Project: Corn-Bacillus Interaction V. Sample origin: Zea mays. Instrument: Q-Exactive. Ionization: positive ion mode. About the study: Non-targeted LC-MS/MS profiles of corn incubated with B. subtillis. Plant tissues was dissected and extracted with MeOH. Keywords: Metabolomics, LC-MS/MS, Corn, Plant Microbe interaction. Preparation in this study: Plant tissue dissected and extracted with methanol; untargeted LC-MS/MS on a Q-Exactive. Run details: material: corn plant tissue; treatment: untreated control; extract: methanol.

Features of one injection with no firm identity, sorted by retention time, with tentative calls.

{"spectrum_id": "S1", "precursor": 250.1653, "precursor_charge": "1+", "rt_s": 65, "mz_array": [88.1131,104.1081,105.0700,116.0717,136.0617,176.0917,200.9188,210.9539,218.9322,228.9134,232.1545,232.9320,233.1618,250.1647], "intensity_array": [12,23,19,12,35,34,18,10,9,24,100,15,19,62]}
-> Likely formula C11H23NO5 ([M+H]+, ion C11H24NO5+). A better scan would help confirm this.
Peaks: 88.1131 = C5H14N+ loss of C6H10O5 | 105.0700 = C8H9+ loss of C3H15NO5 | 176.0917 = C7H14NO4+ loss of C4H10O | 232.1545 = C11H22NO4+ loss of H2O | 250.1647 = C11H24NO5+ precursor

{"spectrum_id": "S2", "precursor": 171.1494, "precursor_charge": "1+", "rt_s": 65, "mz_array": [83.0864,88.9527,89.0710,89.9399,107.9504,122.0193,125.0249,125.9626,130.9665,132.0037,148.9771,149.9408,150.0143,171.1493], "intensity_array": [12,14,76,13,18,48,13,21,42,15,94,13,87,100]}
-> Best ion formula, uncertain: C9H19N2O+. A better scan would help confirm this. Some main peaks are unassigned, so the spectrum may be mixed.

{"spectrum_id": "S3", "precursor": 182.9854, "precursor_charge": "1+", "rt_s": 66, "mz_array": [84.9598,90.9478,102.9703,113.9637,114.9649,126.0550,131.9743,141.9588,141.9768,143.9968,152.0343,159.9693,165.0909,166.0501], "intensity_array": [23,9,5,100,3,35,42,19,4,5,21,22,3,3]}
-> Reads as inorganic or metal-containing ion.

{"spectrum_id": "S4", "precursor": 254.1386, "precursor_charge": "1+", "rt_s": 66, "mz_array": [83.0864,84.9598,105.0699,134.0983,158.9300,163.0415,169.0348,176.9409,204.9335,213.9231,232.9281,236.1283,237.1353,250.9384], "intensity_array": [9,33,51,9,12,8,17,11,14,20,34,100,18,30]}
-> Likely formula C13H19NO4 ([M+H]+, ion C13H20NO4+). Some main peaks are unassigned, so the spectrum may be mixed.

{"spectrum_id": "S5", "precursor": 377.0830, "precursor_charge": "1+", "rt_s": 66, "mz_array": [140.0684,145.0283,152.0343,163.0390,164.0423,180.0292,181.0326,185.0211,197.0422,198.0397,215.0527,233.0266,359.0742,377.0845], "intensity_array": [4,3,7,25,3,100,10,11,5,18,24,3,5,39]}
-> Best ion formula, uncertain: C16H18NaO9+. Some main peaks are unassigned, so the spectrum may be mixed.

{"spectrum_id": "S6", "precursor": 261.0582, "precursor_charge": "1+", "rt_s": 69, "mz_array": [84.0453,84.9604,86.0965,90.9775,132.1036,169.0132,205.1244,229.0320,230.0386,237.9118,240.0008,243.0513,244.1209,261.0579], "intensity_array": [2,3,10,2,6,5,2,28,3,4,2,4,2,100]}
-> Neutral losses: CH4O to 229.0320.

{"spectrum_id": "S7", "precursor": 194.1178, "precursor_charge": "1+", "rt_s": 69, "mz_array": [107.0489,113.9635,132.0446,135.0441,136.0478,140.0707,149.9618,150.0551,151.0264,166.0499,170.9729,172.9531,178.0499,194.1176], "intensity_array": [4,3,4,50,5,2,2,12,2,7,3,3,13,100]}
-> Likely formula C11H15NO2 ([M+H]+, ion C11H16NO2+).
Peaks: 107.0489 = C7H7O+ loss of C4H9NO | 132.0446 = C8H6NO+ loss of C3H10O | 135.0441 = C8H7O2+ loss of C3H9N | 140.0707 = C7H10NO2+ loss of C4H6 | 150.0551 = C8H8NO2+ loss of C3H8 | 194.1176 = C11H16NO2+ precursor

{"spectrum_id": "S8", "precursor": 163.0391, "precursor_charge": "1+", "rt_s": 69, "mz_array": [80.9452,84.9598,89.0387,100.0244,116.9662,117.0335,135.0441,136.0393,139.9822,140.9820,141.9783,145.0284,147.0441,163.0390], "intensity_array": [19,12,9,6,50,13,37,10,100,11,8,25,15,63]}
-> Best ion formula, uncertain: C9H7O3+. Some main peaks are unassigned, so the spectrum may be mixed.

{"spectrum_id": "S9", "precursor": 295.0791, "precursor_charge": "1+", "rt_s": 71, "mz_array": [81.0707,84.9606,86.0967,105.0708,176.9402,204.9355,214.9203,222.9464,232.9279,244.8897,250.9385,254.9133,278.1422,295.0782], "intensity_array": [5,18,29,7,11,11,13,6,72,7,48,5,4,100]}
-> Reads as inorganic or metal-containing ion.

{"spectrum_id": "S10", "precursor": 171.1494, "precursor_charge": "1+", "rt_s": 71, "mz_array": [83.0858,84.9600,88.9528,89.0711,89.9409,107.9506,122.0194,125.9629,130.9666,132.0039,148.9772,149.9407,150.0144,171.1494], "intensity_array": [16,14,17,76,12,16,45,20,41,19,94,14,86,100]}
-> Best ion formula, uncertain: C9H19N2O+. A better scan would help confirm this. Some main peaks are unassigned, so the spectrum may be mixed.

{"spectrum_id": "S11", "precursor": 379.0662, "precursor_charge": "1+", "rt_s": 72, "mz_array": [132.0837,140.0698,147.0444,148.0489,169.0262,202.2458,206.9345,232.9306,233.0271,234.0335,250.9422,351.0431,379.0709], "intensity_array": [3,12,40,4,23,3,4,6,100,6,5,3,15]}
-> [M+Na]+ of C15H16O10; best candidate, uncertain: Coumaroyl + C6H9O8, O=C(C=Cc1ccc(O)cc1)OC(C(=O)O)C(O)C(O)C(O)C(=O)O.
Peaks: 147.0444 = C9H7O2+ | 169.0262 = C9H6NaO2+ | 233.0271 = C6H10NaO8+ loss of C9H6O2
Chance of each structure for C15H16O10 [M+Na]+: Coumaroyl + C6H9O8, O=C(C=Cc1ccc(O)cc1)OC(C(=O)O)C(O)C(O)C(O)C(=O)O (64%) | something else (36%)

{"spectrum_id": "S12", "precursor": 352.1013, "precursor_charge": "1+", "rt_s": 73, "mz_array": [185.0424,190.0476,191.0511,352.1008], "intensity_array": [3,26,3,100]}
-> Likely formula C14H19NO8 ([M+Na]+, ion C14H19NNaO8+).
Peaks: 185.0424 = C6H10NaO5+ loss of C8H9NO3 | 190.0476 = C8H9NNaO3+ loss of C6H10O5 | 352.1008 = C14H19NNaO8+ precursor
Chance of each structure for C14H19NO8 [M+Na]+: Lithospermoside, N#CC=C1C=CC(O)C(O)C1OC1OC(CO)C(O)C(O)C1O (10%) | something else (90%)

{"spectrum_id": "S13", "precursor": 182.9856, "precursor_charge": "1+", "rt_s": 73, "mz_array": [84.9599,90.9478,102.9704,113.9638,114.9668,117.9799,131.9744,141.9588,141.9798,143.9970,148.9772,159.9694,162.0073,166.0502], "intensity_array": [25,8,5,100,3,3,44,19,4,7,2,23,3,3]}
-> Reads as inorganic or metal-containing ion.

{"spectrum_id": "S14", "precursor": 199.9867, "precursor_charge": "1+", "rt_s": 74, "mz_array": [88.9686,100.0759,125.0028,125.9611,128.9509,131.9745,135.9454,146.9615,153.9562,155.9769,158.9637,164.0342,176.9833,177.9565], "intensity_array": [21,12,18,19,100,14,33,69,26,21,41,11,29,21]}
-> Reads as inorganic or metal-containing ion.

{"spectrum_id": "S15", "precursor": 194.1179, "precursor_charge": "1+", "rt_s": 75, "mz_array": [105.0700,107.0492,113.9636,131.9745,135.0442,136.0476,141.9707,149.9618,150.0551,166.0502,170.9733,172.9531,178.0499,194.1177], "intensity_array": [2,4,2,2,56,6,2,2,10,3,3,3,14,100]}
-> Likely formula C11H15NO2 ([M+H]+, ion C11H16NO2+).
Peaks: 105.0700 = C8H9+ loss of C3H7NO2 | 107.0492 = C7H7O+ loss of C4H9NO | 135.0442 = C8H7O2+ loss of C3H9N | 150.0551 = C8H8NO2+ loss of C3H8 | 194.1177 = C11H16NO2+ precursor

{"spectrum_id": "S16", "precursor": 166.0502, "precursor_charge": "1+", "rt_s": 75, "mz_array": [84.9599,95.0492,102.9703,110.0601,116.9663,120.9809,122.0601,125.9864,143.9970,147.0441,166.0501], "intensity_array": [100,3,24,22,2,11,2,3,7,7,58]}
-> Best ion formula, uncertain: C8H8NO3+. May be an in-source fragment. Some main peaks are unassigned, so the spectrum may be mixed.

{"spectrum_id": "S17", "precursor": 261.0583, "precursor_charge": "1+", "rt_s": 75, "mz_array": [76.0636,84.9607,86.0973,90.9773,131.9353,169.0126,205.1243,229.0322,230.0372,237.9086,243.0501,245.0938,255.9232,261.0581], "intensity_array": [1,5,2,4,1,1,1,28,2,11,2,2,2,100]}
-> Likely formula C8H14O8 ([M+Na]+, ion C8H14NaO8+).
Peaks: 169.0126 = C7H5O5+ loss of CH9NaO3 | 229.0322 = C7H10NaO7+ loss of CH4O | 261.0581 = C8H14NaO8+ precursor
Chance of each structure for C8H14O8 [M+Na]+: COC1(C(=O)O)OC(CO)C(O)C(O)C1O (15%) | COC(C(O)C(=O)O)C(OC)C(O)C(=O)O (in silico) (5%) | something else (80%)

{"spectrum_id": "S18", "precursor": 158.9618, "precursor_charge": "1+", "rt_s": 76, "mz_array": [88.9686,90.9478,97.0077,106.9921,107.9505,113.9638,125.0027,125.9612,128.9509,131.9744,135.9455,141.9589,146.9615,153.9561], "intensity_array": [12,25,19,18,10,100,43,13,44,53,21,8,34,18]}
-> Reads as inorganic or metal-containing ion.

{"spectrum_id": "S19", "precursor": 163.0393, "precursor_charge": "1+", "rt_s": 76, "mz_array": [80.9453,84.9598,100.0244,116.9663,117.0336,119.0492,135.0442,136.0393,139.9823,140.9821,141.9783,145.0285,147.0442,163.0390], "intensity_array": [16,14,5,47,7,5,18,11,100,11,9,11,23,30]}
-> Best ion formula, uncertain: C9H7O3+. Some main peaks are unassigned, so the spectrum may be mixed.

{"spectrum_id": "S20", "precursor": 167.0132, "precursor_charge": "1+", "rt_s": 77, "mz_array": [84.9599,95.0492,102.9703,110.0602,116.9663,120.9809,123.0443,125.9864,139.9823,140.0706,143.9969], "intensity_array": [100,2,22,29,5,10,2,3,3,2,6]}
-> Reads as inorganic or metal-containing ion.

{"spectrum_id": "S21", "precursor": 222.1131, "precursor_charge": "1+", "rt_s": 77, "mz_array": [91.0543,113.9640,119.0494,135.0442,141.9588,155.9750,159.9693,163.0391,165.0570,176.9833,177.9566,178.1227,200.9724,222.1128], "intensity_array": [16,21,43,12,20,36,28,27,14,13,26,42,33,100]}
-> The ion is C12H16NO3+.

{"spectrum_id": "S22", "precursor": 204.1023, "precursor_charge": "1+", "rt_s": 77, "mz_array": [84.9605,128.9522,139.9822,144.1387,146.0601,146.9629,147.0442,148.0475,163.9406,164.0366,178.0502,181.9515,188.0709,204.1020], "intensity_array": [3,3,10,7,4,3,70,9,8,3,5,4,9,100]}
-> Likely formula C12H13NO2 ([M+H]+, ion C12H14NO2+).
Peaks: 146.0601 = C9H8NO+ loss of C3H6O | 147.0442 = C9H7O2+ loss of C3H7N | 188.0709 = C11H10NO2+ loss of CH4 | 204.1020 = C12H14NO2+ precursor
Chance of each structure: N-cyclopropyl-3-(4-hydroxyphenyl)prop-2-enamide, O=C(C=Cc1ccc(O)cc1)NC1CC1 as [M+H]+ (46%) | 3-(4-hydroxyphenyl)-N-prop-2-enylprop-2-enamide, C=CCNC(=O)C=Cc1ccc(O)cc1 as [M+H]+ (4%) | 3-(4-hydroxyphenyl)-N-[(2R)-2-hydroxypropyl]prop-2-enamide, CC(O)CNC(=O)C=Cc1ccc(O)cc1 as [M+H-H2O]+ (4%) | something else (46%)

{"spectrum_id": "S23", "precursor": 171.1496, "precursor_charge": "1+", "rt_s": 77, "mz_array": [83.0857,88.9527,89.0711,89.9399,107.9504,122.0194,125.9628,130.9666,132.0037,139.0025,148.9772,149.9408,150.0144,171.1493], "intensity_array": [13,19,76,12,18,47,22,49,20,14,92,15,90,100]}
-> Best ion formula, uncertain: C9H19N2O+. A better scan would help confirm this. Some main peaks are unassigned, so the spectrum may be mixed.

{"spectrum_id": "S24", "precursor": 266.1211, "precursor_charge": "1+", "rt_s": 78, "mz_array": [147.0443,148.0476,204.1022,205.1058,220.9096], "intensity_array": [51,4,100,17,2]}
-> Likely formula C14H20NO2S ([M]+, ion C14H20NO2S+).
Peaks: 147.0443 = C9H7O2+ loss of C5H13NS | 204.1022 = C12H14NO2+ loss of C2H6S
Chance of each structure for C14H20NO2S [M]+: C[S+](C)CCCNC(=O)C=Cc1ccc(O)cc1 (in silico) (24%) | something else (76%)

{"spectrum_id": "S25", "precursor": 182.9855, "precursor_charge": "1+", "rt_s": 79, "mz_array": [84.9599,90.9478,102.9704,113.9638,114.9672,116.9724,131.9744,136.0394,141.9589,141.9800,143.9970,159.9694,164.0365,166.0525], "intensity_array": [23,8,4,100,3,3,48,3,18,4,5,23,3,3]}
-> Reads as inorganic or metal-containing ion.

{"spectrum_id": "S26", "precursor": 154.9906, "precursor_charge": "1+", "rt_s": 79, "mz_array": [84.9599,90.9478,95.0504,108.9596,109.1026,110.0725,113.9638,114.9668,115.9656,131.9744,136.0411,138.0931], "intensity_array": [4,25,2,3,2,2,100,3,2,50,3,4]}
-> Reads as inorganic or metal-containing ion.

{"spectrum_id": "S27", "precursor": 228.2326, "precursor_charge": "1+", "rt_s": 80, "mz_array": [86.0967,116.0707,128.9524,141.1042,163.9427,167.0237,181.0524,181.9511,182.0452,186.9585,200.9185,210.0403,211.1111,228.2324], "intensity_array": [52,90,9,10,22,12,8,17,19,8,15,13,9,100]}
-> Best ion formula, uncertain: C14H30NO+. A better scan would help confirm this. Some main peaks are unassigned, so the spectrum may be mixed.

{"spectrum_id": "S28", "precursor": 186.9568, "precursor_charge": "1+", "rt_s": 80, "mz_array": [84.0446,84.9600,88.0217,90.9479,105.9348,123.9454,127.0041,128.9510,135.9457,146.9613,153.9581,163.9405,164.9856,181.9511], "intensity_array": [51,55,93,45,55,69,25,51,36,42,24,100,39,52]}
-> Reads as inorganic or metal-containing ion.

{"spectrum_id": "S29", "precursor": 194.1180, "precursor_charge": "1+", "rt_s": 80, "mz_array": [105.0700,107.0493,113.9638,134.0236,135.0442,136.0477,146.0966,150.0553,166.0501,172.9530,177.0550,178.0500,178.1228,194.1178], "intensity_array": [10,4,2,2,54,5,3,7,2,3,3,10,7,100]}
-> Likely formula C11H15NO2 ([M+H]+, ion C11H16NO2+).
Peaks: 105.0700 = C8H9+ loss of C3H7NO2 | 107.0493 = C7H7O+ loss of C4H9NO | 135.0442 = C8H7O2+ loss of C3H9N | 146.0966 = C10H12N+ loss of CH4O2 | 150.0553 = C8H8NO2+ loss of C3H8 | 194.1178 = C11H16NO2+ precursor
